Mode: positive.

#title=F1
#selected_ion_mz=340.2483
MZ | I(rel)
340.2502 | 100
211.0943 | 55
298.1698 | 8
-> Best ion formula, uncertain: C19H34NO4+. A better scan would help confirm this. RT = 1.1 min

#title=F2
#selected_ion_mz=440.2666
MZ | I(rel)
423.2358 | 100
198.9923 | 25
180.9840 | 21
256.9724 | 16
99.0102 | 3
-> Composition C20H42NO7S+; not identified further. A better scan would help confirm this. RT = 1.0 min

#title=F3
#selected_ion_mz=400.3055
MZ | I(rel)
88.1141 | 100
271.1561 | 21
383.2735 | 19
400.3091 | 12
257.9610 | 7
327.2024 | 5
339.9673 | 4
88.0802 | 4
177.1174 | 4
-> Composition C22H42NO5+; not identified further. A better scan would help confirm this. RT = 1.0 min

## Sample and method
Sample origin: Homo sapiens
Method: QTOF positive mode
Treatment: one hour after acute exercise
Material: subcutaneous adipose tissue
Project: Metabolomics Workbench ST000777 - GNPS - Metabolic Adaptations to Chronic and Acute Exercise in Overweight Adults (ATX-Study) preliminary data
Keywords: Metabolomics Workbench, ST000777, MS analysis
